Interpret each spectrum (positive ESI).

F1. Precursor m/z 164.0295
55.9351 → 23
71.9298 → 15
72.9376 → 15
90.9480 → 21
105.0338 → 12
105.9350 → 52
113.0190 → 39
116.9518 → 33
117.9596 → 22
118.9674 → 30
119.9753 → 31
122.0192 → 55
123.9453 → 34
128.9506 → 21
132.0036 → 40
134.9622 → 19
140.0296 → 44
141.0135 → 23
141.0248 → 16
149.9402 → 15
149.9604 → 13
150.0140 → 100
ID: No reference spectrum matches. Formula: undetermined. Losses from the precursor: CH4O to 132.0036, C2H2O to 122.0192. Elutes at 0.3 min.

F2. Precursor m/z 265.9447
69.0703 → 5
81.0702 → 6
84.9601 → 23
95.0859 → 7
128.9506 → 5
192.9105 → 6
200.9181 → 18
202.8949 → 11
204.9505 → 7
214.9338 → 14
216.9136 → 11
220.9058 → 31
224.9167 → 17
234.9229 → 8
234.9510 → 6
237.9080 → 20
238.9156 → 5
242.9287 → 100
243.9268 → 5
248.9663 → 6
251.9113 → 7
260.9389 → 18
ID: Likely inorganic or metal-containing ion. Elutes at 0.4 min.

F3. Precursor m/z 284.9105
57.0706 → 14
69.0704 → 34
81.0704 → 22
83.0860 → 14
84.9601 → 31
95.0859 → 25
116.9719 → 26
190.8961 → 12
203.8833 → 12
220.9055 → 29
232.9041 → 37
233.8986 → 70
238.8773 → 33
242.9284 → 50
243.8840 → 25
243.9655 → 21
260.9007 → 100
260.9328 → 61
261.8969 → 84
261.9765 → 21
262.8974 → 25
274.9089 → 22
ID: Likely inorganic or metal-containing ion. Elutes at 0.4 min.

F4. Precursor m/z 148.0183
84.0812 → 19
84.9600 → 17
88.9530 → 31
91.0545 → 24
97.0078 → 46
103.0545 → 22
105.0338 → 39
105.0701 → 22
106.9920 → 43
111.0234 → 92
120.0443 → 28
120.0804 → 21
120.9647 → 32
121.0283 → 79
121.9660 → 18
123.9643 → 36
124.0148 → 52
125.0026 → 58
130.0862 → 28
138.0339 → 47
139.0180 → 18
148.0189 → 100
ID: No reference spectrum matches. Formula: undetermined. Elutes at 0.4 min.

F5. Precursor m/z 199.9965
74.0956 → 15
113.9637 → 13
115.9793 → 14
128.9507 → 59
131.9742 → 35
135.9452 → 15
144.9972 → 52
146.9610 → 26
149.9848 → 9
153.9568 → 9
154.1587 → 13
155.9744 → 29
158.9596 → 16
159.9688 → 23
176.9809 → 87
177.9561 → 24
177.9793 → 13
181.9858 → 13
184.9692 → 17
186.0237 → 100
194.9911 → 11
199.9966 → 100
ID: Likely inorganic or metal-containing ion. Elutes at 0.4 min.

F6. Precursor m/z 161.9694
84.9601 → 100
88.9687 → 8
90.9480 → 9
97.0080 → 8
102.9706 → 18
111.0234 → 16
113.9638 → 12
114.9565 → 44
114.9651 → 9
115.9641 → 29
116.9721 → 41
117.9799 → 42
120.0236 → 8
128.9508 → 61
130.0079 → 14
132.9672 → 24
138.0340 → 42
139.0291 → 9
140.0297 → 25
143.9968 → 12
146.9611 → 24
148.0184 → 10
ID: Likely inorganic or metal-containing ion. Elutes at 0.4 min.

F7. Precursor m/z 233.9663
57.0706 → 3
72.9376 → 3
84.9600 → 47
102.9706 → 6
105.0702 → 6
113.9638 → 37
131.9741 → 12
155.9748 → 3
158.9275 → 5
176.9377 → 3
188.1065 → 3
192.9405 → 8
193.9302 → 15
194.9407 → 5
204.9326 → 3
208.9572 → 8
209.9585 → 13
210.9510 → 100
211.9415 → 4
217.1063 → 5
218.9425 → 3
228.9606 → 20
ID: Likely inorganic or metal-containing ion. Elutes at 0.4 min.

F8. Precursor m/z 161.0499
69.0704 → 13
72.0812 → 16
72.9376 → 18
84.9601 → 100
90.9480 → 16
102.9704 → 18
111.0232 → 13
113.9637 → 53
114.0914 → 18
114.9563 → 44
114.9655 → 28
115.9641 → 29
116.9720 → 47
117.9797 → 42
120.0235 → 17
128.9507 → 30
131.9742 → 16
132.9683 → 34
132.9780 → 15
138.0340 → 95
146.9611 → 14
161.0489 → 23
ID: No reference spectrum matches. Formula: undetermined. By mass alone: 72.0812 C4H10N+, 69.0704 C5H9+. Elutes at 0.4 min.

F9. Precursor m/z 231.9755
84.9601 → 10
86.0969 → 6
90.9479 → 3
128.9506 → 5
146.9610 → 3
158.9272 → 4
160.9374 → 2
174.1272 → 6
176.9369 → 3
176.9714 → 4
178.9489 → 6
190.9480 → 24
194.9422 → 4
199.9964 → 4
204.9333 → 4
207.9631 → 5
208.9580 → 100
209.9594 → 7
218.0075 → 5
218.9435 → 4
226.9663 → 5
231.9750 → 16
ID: Likely inorganic or metal-containing ion. Elutes at 0.4 min.

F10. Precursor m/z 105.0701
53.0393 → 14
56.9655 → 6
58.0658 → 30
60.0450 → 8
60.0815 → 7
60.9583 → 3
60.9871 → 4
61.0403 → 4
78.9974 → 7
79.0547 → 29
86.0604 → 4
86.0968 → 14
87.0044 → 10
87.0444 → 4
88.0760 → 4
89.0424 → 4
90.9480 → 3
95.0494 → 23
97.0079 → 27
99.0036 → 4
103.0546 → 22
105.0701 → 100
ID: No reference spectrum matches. Formula: undetermined. By mass alone: 103.0546 C8H7+, 79.0547 C6H7+, 53.0393 C4H5+. Elutes at 0.4 min.

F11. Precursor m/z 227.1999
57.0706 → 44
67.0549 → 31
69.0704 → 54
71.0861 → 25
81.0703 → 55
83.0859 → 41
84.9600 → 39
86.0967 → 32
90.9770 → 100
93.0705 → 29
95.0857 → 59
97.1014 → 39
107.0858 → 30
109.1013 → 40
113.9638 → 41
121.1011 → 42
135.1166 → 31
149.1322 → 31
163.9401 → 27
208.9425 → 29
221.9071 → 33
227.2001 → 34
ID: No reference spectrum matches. Formula: undetermined. By mass alone: 109.1013 C8H13+, 97.1014 C7H13+, 95.0857 C7H11+, 83.0859 C6H11+, 81.0703 C6H9+, 71.0861 C5H11+, 69.0704 C5H9+, 67.0549 C5H7+, 57.0706 C4H9+. Elutes at 0.4 min.

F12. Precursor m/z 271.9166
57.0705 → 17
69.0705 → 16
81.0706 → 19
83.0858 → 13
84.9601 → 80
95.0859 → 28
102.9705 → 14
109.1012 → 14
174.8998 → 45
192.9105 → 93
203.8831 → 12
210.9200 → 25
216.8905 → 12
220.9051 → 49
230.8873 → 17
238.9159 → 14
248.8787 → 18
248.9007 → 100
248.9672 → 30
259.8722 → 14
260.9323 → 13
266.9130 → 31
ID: Likely inorganic or metal-containing ion. Elutes at 0.5 min.

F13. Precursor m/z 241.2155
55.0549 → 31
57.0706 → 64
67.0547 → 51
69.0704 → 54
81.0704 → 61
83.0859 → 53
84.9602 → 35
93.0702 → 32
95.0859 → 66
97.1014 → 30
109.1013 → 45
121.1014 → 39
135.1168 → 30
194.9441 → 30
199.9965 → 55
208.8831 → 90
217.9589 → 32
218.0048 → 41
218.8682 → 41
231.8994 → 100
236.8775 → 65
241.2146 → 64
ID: Ion C15H29O2+, likely [M+H]+ of C15H28O2; structure open. Elutes at 0.5 min.

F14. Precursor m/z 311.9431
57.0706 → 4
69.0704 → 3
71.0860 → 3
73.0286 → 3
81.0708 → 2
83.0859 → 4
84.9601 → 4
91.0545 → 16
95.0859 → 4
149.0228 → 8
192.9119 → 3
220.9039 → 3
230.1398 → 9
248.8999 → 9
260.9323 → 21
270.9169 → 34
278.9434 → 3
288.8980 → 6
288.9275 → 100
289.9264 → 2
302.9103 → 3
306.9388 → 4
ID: Likely inorganic or metal-containing ion. Elutes at 0.5 min.

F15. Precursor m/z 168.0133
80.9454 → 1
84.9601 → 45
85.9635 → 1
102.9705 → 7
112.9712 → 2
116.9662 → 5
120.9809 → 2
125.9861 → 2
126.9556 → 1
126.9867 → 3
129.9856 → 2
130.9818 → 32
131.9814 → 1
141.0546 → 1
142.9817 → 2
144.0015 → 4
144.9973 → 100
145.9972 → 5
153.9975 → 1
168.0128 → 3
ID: Likely inorganic or metal-containing ion. Elutes at 0.5 min.

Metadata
MS platform: Q Exactive
Study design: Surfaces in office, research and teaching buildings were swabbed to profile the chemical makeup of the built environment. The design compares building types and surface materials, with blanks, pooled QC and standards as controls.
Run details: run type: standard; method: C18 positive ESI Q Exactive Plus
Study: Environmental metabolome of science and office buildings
